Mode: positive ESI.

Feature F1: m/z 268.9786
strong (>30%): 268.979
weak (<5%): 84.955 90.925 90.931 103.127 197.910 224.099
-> Reads as inorganic or metal-containing ion. RT = 0.4 min

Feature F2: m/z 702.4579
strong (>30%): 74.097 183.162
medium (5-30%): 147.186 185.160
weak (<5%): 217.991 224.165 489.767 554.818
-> Tentative formulas, best first: C40H64NO9+ (61% of fragment height). Top candidate: [M+H]+ of C40H63NO9. Assuming C40H64NO9+: main product ions: 224.165 C13H22NO2+, 74.097 C4H12N+. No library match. RT = 1.2 min

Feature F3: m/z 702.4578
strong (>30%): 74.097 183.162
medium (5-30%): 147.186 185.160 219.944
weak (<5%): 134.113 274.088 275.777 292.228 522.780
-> Fragments with one fitting formula: 74.097 C4H12N+. Tentative formulas, best first: C40H64NO9+ (53% of fragment height). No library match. RT = 1.8 min

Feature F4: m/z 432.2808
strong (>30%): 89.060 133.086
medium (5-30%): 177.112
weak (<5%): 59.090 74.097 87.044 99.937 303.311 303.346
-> Likely Nonaethylene glycol, OCCOCCOCCOCCOCCOCCOCCOCCOCCO (C18H38O10, [M+NH4]+). Likely class: Organooxygen compounds. RT = 2.6 min.
Fragment ions: 177.112 = C8H17O4+ from *CCOCCOCCOCCO | 133.086 = C6H13O3+ from *CCOCCOCCO | 89.060 = C4H9O2+ from *CCOCCO
Structure candidates for C18H38O10 [M+NH4]+, most likely first: Nonaethylene glycol, OCCOCCOCCOCCOCCOCCOCCOCCOCCO (0.86) | other (0.14)

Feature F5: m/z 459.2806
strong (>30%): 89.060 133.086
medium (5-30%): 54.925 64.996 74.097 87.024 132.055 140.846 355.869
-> Likely decaethylene glycol, OCCOCCOCCOCCOCCOCCOCCOCCOCCOCCO (C20H42O11, [M+H]+). Likely class: Organooxygen compounds. RT = 2.7 min.
Fragment ions: 133.086 = C6H13O3+ from *CCOCCOCCO | 89.060 = C4H9O2+ from *CCOCCO
Structure candidates for C20H42O11 [M+H]+, most likely first: decaethylene glycol, OCCOCCOCCOCCOCCOCCOCCOCCOCCOCCO (0.86) | other (0.14)

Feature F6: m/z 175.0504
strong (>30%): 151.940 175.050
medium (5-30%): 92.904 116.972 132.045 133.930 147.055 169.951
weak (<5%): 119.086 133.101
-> Best ion formula, uncertain: C9H7N2O2+. RT = 2.8 min

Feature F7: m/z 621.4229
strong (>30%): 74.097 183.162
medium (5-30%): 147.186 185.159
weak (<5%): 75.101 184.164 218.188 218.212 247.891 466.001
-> Fragments with one fitting formula: 74.097 C4H12N+. Tentative formulas, best first: C33H57N4O7+ (61% of fragment height). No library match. RT = 3.5 min

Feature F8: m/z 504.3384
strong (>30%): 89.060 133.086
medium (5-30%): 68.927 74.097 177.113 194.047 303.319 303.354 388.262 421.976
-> [M+NH4]+ of C22H46O11; best candidate, uncertain: CCOCCOCCOCCOCCOCCOCCOCCOCCOCCOCCO. Likely class: Organooxygen compounds. RT = 3.8 min.
Fragment ions: 177.113 = C8H17O4+ | 133.086 = C6H13O3+ | 89.060 = C4H9O2+
Structure candidates for C22H46O11 [M+NH4]+, most likely first: CCOCCOCCOCCOCCOCCOCCOCCOCCOCCOCCO (0.59) | OCCOCCOCCOCCOCCCCOCCOCCOCCOCCOCCO (0.03) | other (0.38)

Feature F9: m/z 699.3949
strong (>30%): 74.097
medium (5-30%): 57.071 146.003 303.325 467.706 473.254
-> Fragments with one fitting formula: 74.097 C4H12N+. Formula: undetermined. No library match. RT = 3.9 min

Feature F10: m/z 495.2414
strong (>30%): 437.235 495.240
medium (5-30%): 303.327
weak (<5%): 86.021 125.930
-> Best ion formula, uncertain: C20H40NaO12+. RT = 3.9 min

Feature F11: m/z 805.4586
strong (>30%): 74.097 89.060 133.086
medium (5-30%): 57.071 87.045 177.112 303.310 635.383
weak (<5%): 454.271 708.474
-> Fragments with one fitting formula: 133.086 C6H13O3+, 89.060 C4H9O2+, 87.045 C4H7O2+, 74.097 C4H12N+. Possible markers: 133.086 (polyethylene glycol unit), 89.060 (polyethylene glycol unit). Formula: undetermined. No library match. RT = 4.5 min

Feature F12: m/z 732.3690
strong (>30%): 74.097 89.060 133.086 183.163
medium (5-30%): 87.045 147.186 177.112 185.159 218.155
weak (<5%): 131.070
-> Best ion formula, uncertain: C28H62NO18S+. A better scan would help confirm this. RT = 4.6 min.
Fragment ions: 218.155 = C14H20NO+ | 177.112 = C8H17O4+ | 133.086 = C6H13O3+ | 131.070 = C6H11O3+ | 89.060 = C4H9O2+ | 87.045 = C4H7O2+

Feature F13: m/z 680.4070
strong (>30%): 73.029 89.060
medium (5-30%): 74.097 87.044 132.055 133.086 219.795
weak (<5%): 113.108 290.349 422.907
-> C29H62NO16+; most likely C29H58O16 as [M+NH4]+. No structure assigned. Likely class: Carboxylic acids and derivatives. RT = 4.6 min.
Fragment ions: 133.086 = C6H13O3+ | 89.060 = C4H9O2+ | 87.044 = C4H7O2+ | 73.029 = C3H5O2+
Structure candidates for C29H58O16 [M+NH4]+, most likely first: O=COCCOCCOCCOCCOCCOCCOCCOCCOCCOCCOCCOCCOCCOCCO (in silico) (0.18) | O=C(O)CCOCCOCCOCCOCCOCCOCCOCCOCCOCCOCCOCCOCCOCCO (0.07) | COC(=O)COCCOCCOCCOCCOCCOCCOCCOCCOCCOCCOCCOCCOCCO (0.04) | other (0.71)

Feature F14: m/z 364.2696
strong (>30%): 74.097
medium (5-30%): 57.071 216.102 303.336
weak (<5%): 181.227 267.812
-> Best ion formula, uncertain: C18H38NO6+. RT = 4.6 min.
Fragment ions: 57.071 = C4H9+

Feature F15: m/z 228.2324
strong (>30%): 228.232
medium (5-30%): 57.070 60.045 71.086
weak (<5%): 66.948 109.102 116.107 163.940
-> C14H30NO+; most likely C14H29NO as [M+H]+. No structure assigned. RT = 4.6 min.
Fragment ions: 228.232 = C14H30NO+ precursor | 116.107 = C6H14NO+ | 109.102 = C8H13+ | 71.086 = C5H11+ | 60.045 = C2H6NO+ | 57.070 = C4H9+
Structure candidates for C14H29NO [M+H]+, most likely first: N-dodecylacetamide, CCCCCCCCCCCCNC(C)=O (0.28) | other (0.72)

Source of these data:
Mass spectrometer: Q Exactive HF
Preparation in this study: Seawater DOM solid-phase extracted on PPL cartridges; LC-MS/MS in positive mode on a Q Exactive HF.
Method: LC-MS/MS positive mode, Q Exactive HF
Run type: pooled QC
Study: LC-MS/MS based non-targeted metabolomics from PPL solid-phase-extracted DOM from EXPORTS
